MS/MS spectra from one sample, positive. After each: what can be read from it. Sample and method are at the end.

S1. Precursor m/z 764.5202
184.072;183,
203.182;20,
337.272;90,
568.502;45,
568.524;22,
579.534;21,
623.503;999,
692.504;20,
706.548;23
Composition C43H75NO8P+; not identified further. RT 6.0 min.

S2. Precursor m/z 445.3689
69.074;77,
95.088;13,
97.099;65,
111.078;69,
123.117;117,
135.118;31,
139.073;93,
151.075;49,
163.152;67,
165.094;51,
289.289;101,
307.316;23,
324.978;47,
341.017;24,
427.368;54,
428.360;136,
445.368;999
Ion formula probably C29H49O3+. RT 7.3 min.

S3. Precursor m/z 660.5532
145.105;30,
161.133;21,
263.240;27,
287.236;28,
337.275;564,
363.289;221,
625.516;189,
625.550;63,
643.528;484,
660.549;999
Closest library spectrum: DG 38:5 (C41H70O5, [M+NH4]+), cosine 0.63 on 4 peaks; too weak to name it. Mass differences fit NH3 to 643.528, H2O + NH3 to 625.516. RT 7.5 min.

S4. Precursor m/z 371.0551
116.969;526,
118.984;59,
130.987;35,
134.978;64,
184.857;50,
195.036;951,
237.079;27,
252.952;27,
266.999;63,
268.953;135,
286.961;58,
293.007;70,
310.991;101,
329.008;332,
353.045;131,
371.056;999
Likely metal adduct ion. RT 7.5 min.

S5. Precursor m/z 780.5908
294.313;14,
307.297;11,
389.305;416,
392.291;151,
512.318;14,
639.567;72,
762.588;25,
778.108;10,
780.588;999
Tentatively the lipid PE O-40:5 (C45H82NO7P, [M+H]+). RT 7.7 min.
Peak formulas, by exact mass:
- m/z 389.305 C25H41O3+
- m/z 392.291 C20H43NO4P+
- m/z 780.588 C45H83NO7P+ (precursor)

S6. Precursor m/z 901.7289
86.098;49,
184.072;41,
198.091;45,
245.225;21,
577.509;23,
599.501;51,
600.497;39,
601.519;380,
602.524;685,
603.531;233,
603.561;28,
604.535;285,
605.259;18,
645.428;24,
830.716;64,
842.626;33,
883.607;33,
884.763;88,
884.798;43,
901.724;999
Ion formula probably C57H98NaO6+. RT 8.1 min.
Peak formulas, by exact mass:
- m/z 603.531 C37H72NaO4+
- m/z 901.724 C57H98NaO6+ (precursor)

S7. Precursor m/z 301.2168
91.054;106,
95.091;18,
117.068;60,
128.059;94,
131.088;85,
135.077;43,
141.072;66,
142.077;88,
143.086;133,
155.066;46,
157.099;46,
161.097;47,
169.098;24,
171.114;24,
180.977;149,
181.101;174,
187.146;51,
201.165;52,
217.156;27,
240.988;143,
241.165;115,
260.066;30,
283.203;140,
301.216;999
Ion formula probably C20H29O2+. RT 8.6 min.

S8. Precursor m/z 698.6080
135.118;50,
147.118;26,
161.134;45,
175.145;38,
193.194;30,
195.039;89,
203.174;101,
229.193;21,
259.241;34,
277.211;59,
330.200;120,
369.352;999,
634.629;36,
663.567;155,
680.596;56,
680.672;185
Ion C45H80NO4+, likely [M+NH4]+ of C45H76O4; structure open. A better scan would help confirm this. RT 8.6 min.
Peak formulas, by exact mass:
- m/z 135.118 C10H15+
- m/z 369.352 C27H45+
- m/z 680.596 C45H78NO3+ (H2O lost)

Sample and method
Organism listed for the study: Homo sapiens/Rattus norvegicus
Study design: Plasma from obese breast cancer survivors in a clinical weight loss study (low carbohydrate or low fat diet) was profiled by LC-MS, alongside rat plasma and mammary fat pad tissue from a parallel weight loss model.
Sample: method: QTOF positive mode
Project: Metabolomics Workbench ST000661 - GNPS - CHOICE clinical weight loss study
